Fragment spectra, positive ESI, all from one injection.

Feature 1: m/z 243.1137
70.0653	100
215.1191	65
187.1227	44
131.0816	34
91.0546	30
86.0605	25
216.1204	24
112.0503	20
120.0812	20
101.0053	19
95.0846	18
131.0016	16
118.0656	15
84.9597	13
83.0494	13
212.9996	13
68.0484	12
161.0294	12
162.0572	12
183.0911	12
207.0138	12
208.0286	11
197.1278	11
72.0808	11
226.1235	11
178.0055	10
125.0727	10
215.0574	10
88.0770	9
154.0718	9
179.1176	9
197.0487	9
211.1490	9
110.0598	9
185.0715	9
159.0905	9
Ion formula probably C14H15N2O2+. A better scan would help confirm this. Estimated probability 0.64. RT 523 s.
Peak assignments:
- 70.0653 C4H8N+
- 72.0808 C4H10N+
- 83.0494 C5H7O+
- 86.0605 C4H8NO+
- 91.0546 C7H7+
- 110.0598 C6H8NO+
- 118.0656 C8H8N+
- 120.0812 C8H10N+
- 183.0911 C12H11N2+ loss of C2H4O2
- 185.0715 C11H9N2O+ loss of C3H6O
- 187.1227 C12H15N2+ loss of C2O2
- 215.1191 C13H15N2O+ loss of CO
Structure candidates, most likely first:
- O=C1NC(=Cc2ccccc2)C(=O)N2CCCC12 as [M+H]+: 22%
- cyclo(-L-Phe-D-6-Hyp), O=C1C(Cc2ccccc2)N=C(O)C2(O)CCCN12 as [M+H-H2O]+: 5%
- O=C1NC(C(O)c2ccccc2)C(=O)N2CCCC12 as [M+H-H2O]+: 3%
- none of these: 70%

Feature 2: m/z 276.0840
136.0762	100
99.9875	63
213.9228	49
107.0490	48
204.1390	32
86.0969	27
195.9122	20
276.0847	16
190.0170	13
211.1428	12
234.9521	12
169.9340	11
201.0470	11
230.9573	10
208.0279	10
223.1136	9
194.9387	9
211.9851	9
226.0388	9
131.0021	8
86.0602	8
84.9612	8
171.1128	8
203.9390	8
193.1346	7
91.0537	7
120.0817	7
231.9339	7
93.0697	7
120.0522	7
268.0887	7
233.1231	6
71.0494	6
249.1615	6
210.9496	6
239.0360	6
Low-mass fragments fit 136.0762 C8H10NO+, 93.0697 C7H9+, 86.0969 C5H12N+, 86.0602 C4H8NO+, 71.0494 C4H7O+. Possible markers: 136.0762 (tyrosine immonium), 86.0969 (leucine or isoleucine immonium). No formula scored well. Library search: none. RT 518 s.

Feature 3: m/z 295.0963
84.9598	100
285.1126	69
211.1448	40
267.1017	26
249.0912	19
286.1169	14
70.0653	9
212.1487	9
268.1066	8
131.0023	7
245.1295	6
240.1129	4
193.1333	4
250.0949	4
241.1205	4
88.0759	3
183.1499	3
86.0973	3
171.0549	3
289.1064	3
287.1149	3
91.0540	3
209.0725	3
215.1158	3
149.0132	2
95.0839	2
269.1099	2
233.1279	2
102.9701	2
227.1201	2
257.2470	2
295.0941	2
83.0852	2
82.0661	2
Losses from the precursor: CO to 267.1017, CH2O2 to 249.0912. Low-mass fragments fit 70.0653 C4H8N+. No formula scored well. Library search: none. RT 541 s.

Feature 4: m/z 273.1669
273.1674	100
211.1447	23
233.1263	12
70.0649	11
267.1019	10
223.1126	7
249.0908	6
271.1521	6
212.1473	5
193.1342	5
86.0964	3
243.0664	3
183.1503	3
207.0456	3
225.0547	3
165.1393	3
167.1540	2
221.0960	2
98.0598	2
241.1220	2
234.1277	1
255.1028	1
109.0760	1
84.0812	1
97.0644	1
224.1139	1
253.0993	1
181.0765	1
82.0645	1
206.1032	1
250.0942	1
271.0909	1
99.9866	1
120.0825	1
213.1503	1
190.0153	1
Low-mass fragments fit 167.1540 C10H19N2+, 86.0964 C5H12N+, 70.0649 C4H8N+. Possible markers: 70.0649 (proline immonium). No formula scored well. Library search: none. RT 542 s.

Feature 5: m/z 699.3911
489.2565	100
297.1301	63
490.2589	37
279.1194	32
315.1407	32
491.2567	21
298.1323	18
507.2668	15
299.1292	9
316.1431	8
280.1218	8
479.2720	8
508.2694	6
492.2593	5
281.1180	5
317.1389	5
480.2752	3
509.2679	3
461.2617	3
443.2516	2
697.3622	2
Candidate ion formulas, none certain: C41H52FN4O5+ (100% of fragment height). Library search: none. RT 504 s.

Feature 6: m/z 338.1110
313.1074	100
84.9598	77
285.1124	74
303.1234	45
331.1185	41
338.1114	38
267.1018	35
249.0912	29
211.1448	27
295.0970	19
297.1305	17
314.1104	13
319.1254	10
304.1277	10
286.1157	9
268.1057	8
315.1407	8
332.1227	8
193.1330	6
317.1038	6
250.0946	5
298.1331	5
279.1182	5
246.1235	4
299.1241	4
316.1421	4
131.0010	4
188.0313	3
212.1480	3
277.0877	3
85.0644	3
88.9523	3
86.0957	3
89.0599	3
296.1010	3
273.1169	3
Ion formula C16H17N3NaO4+; adduct and structure open. Another ion of the same compound would help confirm this. RT 529 s.

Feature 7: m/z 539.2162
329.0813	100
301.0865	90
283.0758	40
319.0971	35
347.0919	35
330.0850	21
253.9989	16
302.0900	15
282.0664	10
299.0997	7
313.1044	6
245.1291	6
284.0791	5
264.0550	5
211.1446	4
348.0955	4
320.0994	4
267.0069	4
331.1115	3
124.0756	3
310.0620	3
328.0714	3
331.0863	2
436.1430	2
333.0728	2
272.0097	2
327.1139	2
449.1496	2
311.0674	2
Candidate ion formulas, none certain: C24H35N4O8S+ (100% of fragment height). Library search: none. RT 541 s.

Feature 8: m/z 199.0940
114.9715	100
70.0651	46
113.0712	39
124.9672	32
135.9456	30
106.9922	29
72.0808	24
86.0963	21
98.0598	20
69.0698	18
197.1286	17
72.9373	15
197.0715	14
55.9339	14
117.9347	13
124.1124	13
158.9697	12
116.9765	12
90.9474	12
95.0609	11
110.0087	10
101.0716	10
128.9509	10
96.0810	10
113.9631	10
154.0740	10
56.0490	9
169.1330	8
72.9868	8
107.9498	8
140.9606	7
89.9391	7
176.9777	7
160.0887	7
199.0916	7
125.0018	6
Low-mass fragments fit 96.0810 C6H10N+, 95.0609 C5H7N2+, 70.0651 C4H8N+, 69.0698 C5H9+, 56.0490 C3H6N+. Possible markers: 70.0651 (proline immonium). No formula scored well. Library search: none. RT 526 s.

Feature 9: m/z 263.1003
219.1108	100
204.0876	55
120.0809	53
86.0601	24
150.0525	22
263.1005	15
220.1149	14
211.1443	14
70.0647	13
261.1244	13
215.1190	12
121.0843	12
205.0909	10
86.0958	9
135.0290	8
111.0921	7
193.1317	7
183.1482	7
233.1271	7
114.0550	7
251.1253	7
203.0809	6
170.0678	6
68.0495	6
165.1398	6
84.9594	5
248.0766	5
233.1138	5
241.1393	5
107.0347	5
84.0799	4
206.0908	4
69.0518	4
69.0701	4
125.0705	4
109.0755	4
Ion formula probably C11H16N2NaO4+. Estimated probability 0.58. RT 508 s.
Peak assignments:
- 68.0495 C4H6N+
- 69.0701 C5H9+
- 70.0647 C4H8N+
- 86.0601 C4H8NO+
- 86.0958 C5H12N+
- 107.0347 C3H7O4+
- 111.0921 C6H11N2+
- 114.0550 C5H8NO2+
- 120.0809 C8H10N+
- 150.0525 C6H9NNaO2+
- 204.0876 C9H13N2NaO2+•
- 219.1108 C10H16N2NaO2+ loss of CO2
- 263.1005 precursor

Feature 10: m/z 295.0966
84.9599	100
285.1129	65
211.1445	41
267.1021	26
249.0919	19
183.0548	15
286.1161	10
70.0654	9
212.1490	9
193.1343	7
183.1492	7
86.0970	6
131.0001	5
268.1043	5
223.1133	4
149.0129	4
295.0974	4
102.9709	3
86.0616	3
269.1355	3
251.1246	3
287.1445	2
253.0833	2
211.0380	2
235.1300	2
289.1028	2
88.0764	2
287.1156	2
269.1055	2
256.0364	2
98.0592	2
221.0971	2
Losses from the precursor: CO to 267.1021, CH2O2 to 249.0919. Low-mass fragments fit 86.0970 C5H12N+, 70.0654 C4H8N+. No formula scored well. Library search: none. RT 505 s.

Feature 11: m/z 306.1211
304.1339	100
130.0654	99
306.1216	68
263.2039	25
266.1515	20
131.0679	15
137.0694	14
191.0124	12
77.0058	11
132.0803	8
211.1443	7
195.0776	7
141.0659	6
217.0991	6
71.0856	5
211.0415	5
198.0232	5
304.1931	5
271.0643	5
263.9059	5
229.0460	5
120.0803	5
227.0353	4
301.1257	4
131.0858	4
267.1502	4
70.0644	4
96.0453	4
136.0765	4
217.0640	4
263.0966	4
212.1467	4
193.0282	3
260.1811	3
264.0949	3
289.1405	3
Ion formula C16H17N3NaO2+; adduct and structure open. Another ion of the same compound would help confirm this. RT 560 s.

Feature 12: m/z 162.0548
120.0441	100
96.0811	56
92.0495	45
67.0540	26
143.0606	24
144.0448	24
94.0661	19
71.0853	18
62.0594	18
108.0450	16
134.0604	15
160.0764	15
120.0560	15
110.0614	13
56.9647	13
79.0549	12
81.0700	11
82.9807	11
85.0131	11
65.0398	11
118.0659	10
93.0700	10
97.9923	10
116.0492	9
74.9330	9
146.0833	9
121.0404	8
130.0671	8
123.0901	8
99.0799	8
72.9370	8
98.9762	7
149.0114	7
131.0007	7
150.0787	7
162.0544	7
Likely formula C9H7NO2 ([M+H]+, ion C9H8NO2+). RT 521 s.

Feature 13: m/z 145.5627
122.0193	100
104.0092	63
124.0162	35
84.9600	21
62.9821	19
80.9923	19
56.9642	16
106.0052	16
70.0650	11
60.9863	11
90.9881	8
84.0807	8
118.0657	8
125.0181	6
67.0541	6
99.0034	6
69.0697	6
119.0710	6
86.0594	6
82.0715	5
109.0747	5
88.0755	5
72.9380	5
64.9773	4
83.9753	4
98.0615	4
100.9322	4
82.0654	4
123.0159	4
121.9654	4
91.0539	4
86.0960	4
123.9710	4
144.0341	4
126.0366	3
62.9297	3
No formula scored well. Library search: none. RT 507 s.

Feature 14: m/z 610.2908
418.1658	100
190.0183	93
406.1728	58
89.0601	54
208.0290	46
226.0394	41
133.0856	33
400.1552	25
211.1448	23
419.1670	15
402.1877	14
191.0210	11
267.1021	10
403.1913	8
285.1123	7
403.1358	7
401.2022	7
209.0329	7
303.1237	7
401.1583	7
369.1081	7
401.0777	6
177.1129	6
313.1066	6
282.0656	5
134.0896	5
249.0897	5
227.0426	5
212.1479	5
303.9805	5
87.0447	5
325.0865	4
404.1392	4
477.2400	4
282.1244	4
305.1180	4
Ion formula probably C36H40N3O6+. RT 495 s.

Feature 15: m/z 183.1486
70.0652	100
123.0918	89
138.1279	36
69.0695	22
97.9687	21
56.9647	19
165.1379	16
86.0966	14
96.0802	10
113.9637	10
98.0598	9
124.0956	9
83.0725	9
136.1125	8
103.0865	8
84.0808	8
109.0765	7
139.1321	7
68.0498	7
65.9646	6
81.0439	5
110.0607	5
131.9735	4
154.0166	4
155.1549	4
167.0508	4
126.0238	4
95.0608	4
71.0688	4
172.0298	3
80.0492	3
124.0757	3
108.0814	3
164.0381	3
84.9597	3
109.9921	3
Likely formula C10H18N2O ([M+H]+, ion C10H19N2O+). Estimated probability 0.72. RT 504 s.
Peak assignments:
- 68.0498 C4H6N+
- 69.0695 C5H9+
- 70.0652 C4H8N+
- 81.0439 C4H5N2+
- 84.0808 C5H10N+ loss of C5H9NO
- 86.0966 C5H12N+ loss of C5H7NO
- 96.0802 C6H10N+ loss of C4H9NO
- 98.0598 C5H8NO+ loss of C5H11N
- 103.0865 C4H11N2O+ loss of C6H8
- 109.0765 C6H9N2+ loss of C4H10O
- 110.0607 C6H8NO+ loss of C4H11N
- 123.0918 C7H11N2+ loss of C3H8O
- 136.1125 C9H14N+ loss of CH5NO
- 138.1279 C9H16N+ loss of CH3NO

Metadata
Source: Pseudomonas aurantiaca
MS platform: maXis
Preparation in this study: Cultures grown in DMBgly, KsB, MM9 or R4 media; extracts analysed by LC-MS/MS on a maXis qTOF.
Study design: Paired omics dataset of Pseudomonas, Streptomyces and Nocardia strains grown in different media, with medium controls and blanks. Metabolites were profiled by LC-MS for molecular networking.
Medium: KsB
Strain: PB-St2
Project: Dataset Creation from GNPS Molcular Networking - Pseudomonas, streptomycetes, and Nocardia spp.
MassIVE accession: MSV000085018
